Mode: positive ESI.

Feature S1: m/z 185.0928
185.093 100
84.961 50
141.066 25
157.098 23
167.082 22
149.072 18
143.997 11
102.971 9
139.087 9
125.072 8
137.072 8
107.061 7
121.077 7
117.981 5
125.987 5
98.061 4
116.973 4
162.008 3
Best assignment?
The ion is C8H13N2O3+. Observed at 37 s.
Peak formulas, by exact mass: 98.061 = C5H8NO+ (loss of C3H5NO2); 107.061 = C6H7N2+ (loss of C2H6O3); 121.077 = C7H9N2+ (loss of CH2O2 + H2O); 125.072 = C6H9N2O+ (loss of C2H4O2); 137.072 = C7H9N2O+ (loss of CH4O2); 139.087 = C7H11N2O+ (loss of CH2O2); 141.066 = C6H9N2O2+ (loss of C2H4O); 149.072 = C8H9N2O+ (loss of 2 H2O); 157.098 = C7H13N2O2+ (loss of CO); 167.082 = C8H11N2O2+ (loss of H2O); 185.093 = C8H13N2O3+ precursor

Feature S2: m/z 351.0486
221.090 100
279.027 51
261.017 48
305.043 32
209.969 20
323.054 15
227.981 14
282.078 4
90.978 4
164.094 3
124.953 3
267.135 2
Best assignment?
Mass differences fit CO to 323.054, CH2O2 to 305.043. Observed at 48 s.

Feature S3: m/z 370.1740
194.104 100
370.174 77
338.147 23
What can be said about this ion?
Tentative composition C15H24N5O6+. Observed at 48 s.
Peak formulas, by exact mass: 194.104 = C8H12N5O+; 338.147 = C14H20N5O5+ (loss of CH4O); 370.174 = C15H24N5O6+ precursor

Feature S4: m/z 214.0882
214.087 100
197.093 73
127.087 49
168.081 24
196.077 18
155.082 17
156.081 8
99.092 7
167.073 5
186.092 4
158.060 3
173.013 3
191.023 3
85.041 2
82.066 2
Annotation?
C13H12NO2+; most likely C13H11NO2 as [M+H]+. No structure assigned. Observed at 49 s.

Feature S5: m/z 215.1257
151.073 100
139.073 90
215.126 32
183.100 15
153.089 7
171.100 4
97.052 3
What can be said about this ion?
Tentatively 2-N,4-N-bis(methoxymethyl)-1,3,5-triazine-2,4,6-triamine, COCNc1nc(N)nc(NCOC)n1 or a related isomer (C7H14N6O2, [M+H]+). Observed at 50 s.
Structure candidates for C7H14N6O2 [M+H]+, most likely first: 2-N,2-N-bis(methoxymethyl)-1,3,5-triazine-2,4,6-triamine, COCN(COC)c1nc(N)nc(N)n1 0.30; 2-N,4-N-bis(methoxymethyl)-1,3,5-triazine-2,4,6-triamine, COCNc1nc(N)nc(NCOC)n1 0.30; other 0.40
Peak formulas, by exact mass: 183.100 = C6H11N6O+ (loss of CH4O); 215.126 = C7H15N6O2+ precursor

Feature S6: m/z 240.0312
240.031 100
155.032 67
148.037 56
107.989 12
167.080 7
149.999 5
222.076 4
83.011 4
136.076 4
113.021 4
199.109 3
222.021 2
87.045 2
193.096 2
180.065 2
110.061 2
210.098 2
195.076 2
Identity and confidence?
C8H11NNaO4S+; most likely C8H11NO4S as [M+Na]+. No structure assigned. Observed at 52 s.
Peak formulas, by exact mass: 83.011 = C2H4NaO2+; 107.989 = C3H3NNaS+; 113.021 = C3H6NaO3+; 136.076 = C8H10NO+; 148.037 = C6H7NNaO2+ (loss of C2H4O2S); 149.999 = C5H5NNaOS+ (loss of C3H6O3); 155.032 = C5H8NaO4+ (loss of C3H3NS); 240.031 = C8H11NNaO4S+ precursor

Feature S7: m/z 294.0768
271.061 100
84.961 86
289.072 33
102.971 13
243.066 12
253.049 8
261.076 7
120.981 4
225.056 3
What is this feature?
Probably not a sample metabolite as such: calcium adduct ion, CaC11H19O5Na+. Observed at 55 s.

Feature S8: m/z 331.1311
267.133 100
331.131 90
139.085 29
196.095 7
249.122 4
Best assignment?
C12H24N2NaO5S+; most likely C12H24N2O5S as [M+Na]+. No structure assigned. Observed at 55 s.
Structure candidates for C12H24N2O5S [M+Na]+, most likely first: C[S+]([O-])CCNC(=O)CCNC(=O)C(O)C(C)(C)CO (in silico) 0.14; other 0.86
Peak formulas, by exact mass: 139.085 = C5H12N2NaO+; 196.095 = C8H15NNaO3+; 267.133 = C11H20N2NaO4+ (loss of CH4OS); 331.131 = C12H24N2NaO5S+ precursor

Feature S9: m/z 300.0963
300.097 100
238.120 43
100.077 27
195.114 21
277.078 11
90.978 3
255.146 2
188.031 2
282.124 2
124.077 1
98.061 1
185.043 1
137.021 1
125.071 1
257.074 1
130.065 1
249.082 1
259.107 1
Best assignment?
The ion is C13H15N3NaO4+. Another ion of the same compound would help confirm this. Observed at 55 s.

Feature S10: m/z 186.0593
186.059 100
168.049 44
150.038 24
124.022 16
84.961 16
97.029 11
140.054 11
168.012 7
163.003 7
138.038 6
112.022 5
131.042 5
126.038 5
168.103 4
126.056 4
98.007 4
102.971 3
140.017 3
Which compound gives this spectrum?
Tentative composition C8H12NO2S+. Observed at 60 s.
Structure candidates for C8H11NO2S [M+H]+, most likely first: 5-(1,3-thiazol-2-yl)pentanoic acid, O=C(O)CCCCc1nccs1 0.10; other 0.90
Peak formulas, by exact mass: 97.029 = C5H5O2+ (loss of C3H7NS); 98.007 = C4H4NS+ (loss of C4H8O2); 112.022 = C5H6NS+ (loss of C3H6O2); 124.022 = C6H6NS+ (loss of C2H6O2); 126.038 = C6H8NS+ (loss of C2H4O2); 126.056 = C6H8NO2+ (loss of C2H4S); 138.038 = C7H8NS+ (loss of CH4O2); 140.017 = C6H6NOS+ (loss of C2H6O); 140.054 = C7H10NS+ (loss of CH2O2); 150.038 = C8H8NS+ (loss of 2 H2O); 168.049 = C8H10NOS+ (loss of H2O); 186.059 = C8H12NO2S+ precursor

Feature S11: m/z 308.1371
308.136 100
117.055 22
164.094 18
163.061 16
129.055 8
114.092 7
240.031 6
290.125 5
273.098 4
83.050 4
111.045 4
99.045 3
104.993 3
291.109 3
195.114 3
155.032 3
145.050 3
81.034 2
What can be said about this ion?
Small ions: 164.094 C7H10N5+, 129.055 C6H9O3+, 117.055 C5H9O3+, 114.092 C6H12NO+, 111.045 C6H7O2+, 99.045 C5H7O2+, 83.050 C5H7O+, 81.034 C5H5O+. Observed at 61 s.

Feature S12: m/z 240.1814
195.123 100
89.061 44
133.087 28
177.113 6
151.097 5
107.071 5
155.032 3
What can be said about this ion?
Likely 3,6,9,12-Tetraoxatetradecan-1-ol, CCOCCOCCOCCOCCO (C10H22O5, [M+NH4]+). Likely class: Organooxygen compounds. Observed at 61 s.
Structure candidates for C10H22O5 [M+NH4]+, most likely first: 3,6,9,12-Tetraoxatetradecan-1-ol, CCOCCOCCOCCOCCO 0.73; other 0.27
Peak formulas, by exact mass: 89.061 = C4H9O2+; 107.071 = C4H11O3+ (piece *OCCOCCO); 151.097 = C6H15O4+ (piece *OCCOCCOCCO); 177.113 = C8H17O4+ (loss of C2H9NO); 195.123 = C8H19O5+ (loss of C2H7N)

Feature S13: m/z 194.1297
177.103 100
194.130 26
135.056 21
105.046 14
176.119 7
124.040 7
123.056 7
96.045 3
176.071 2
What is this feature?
Likely N-(4-aminobutyl)pyridine-2-carboxamide, NCCCCNC(=O)c1ccccn1 (C10H15N3O, [M+H]+). Likely class: Pyridines and derivatives. Observed at 67 s.
Structure candidates for C10H15N3O [M+H]+, most likely first: N-(4-aminobutyl)pyridine-2-carboxamide, NCCCCNC(=O)c1ccccn1 0.80; other 0.20
Peak formulas, by exact mass: 105.046 = C6H5N2+ (loss of C4H11NO); 123.056 = C6H7N2O+ (piece *NC(=O)c1ccccn1); 135.056 = C7H7N2O+ (piece *CNC(=O)c1ccccn1); 176.119 = C10H14N3+ (loss of H2O); 177.103 = C10H13N2O+ (loss of NH3); 194.130 = C10H16N3O+ precursor

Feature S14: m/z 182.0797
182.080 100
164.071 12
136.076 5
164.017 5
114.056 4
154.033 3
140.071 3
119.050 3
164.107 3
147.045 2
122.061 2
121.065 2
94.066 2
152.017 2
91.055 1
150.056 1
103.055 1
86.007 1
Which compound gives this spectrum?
Tentative composition C7H13NNaO3+. This spectrum alone may not be enough to confirm it. Observed at 68 s.

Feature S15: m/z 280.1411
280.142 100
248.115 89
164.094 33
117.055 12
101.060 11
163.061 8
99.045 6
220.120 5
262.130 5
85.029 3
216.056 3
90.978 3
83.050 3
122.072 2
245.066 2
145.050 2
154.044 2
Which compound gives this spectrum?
Mass differences fit CH4O to 248.115. Small ions: 164.094 C7H10N5+, 117.055 C5H9O3+, 101.060 C5H9O2+, 99.045 C5H7O2+. Formula candidates: C12H18N5O3+ (score 0.31, explains 67%). Observed at 69 s.

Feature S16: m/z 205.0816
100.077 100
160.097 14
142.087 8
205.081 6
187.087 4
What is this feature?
Small ions: 142.087 C7H12NO2+, 100.077 C5H10NO+. Observed at 70 s.

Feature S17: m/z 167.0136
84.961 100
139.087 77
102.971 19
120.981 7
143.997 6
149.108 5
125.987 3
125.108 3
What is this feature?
Probably not a sample metabolite as such: calcium adduct ion, CaC5H7N2O2+. Observed at 74 s.

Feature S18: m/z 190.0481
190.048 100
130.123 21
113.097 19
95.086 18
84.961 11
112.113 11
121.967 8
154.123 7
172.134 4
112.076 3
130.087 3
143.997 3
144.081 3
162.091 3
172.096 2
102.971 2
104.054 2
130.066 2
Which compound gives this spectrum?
The ion is C8H9NNaO3+. Another ion of the same compound would help confirm this. Observed at 80 s.

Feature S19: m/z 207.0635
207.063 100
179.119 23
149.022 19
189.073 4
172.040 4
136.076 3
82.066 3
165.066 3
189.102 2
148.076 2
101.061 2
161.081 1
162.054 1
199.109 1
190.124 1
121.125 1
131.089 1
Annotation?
C9H12NaO4+; most likely C9H12O4 as [M+Na]+. No structure assigned. Observed at 96 s.

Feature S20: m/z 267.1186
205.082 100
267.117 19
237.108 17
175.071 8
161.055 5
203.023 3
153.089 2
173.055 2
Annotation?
C8H16N6NaO3+; most likely C8H16N6O3 as [M+Na]+. No structure assigned. Observed at 99 s.
Structure candidates for C8H16N6O3 [M+Na]+, most likely first: COCN(COC)c1nc(N)nc(NCO)n1 0.47; COCNc1nc(NCO)nc(NCOC)n1 0.10; COCNc1nc(N)nc(N(CO)COC)n1 0.05; other 0.38
Peak formulas, by exact mass: 205.082 = C6H10N6NaO+ (loss of C2H6O2); 237.108 = C7H14N6NaO2+ (loss of CH2O); 267.117 = C8H16N6NaO3+ precursor

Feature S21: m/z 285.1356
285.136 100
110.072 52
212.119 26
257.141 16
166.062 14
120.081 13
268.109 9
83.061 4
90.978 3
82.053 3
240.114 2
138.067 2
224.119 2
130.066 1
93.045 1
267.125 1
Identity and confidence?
[M+H]+ of C15H16N4O2; probably CYCLO(-HIS-PHE), O=C1NC(Cc2cnc[nH]2)C(=O)NC1Cc1ccccc1 or a near isomer. Likely class: Carboxylic acids and derivatives. Observed at 99 s.
Structure candidates, most likely first: CYCLO(-HIS-PHE), O=C1NC(Cc2cnc[nH]2)C(=O)NC1Cc1ccccc1 as [M+H]+ 0.71; Phe-his, NC(Cc1ccccc1)C(=O)NC(Cc1cnc[nH]1)C(=O)O as [M+H-H2O]+ 0.09; other 0.20
Peak formulas, by exact mass: 83.061 = C4H7N2+; 110.072 = C5H8N3+; 120.081 = C8H10N+; 138.067 = C6H8N3O+; 166.062 = C7H8N3O2+; 212.119 = C13H14N3+ (loss of C2H3NO2); 240.114 = C14H14N3O+ (loss of CH3NO); 257.141 = C14H17N4O+ (loss of CO); 268.109 = C15H14N3O2+ (loss of NH3); 285.136 = C15H17N4O2+ precursor

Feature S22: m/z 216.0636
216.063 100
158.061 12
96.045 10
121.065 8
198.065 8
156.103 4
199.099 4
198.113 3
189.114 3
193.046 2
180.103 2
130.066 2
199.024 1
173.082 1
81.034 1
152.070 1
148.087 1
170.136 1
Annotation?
Small ions: 130.066 C9H8N+, 121.065 C8H9O+, 96.045 C5H6NO+, 81.034 C5H5O+. Observed at 100 s.

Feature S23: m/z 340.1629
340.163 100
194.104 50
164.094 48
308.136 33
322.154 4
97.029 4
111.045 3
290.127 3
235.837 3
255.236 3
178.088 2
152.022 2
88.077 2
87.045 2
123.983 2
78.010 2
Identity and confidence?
C14H22N5O5+; most likely C14H21N5O5 as [M+H]+. No structure assigned. Observed at 102 s.
Peak formulas, by exact mass: 87.045 = C4H7O2+; 88.077 = C4H10NO+; 97.029 = C5H5O2+; 111.045 = C6H7O2+; 164.094 = C7H10N5+; 178.088 = C10H12NO2+; 194.104 = C8H12N5O+; 290.127 = C13H16N5O3+ (loss of CH6O2); 308.136 = C13H18N5O4+ (loss of CH4O); 322.154 = C14H20N5O4+ (loss of H2O); 340.163 = C14H22N5O5+ precursor

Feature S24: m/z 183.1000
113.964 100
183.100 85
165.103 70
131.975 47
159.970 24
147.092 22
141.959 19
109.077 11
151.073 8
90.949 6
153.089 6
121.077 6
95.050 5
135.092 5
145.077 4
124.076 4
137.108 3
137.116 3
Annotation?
Tentative composition C6H11N6O+. This spectrum alone may not be enough to confirm it. Much of the strong signal is not assigned to this ion. Observed at 102 s.

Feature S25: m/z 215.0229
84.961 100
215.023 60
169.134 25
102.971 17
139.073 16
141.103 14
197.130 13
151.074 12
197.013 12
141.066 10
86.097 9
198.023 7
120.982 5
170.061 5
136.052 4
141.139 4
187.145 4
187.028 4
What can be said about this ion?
Mass differences fit H2O to 197.013. Observed at 104 s.

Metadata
Organism: Epicoccum nigrum
Acquired on: Q Exactive
Preparation in this study: Crude extracts of 1 L cultures grown for 1 week; analysed on a Q Exactive mass spectrometer.
Time: 1 week
Strain: cf0051
Setting: dark
Material: crude extract of culture
Dataset: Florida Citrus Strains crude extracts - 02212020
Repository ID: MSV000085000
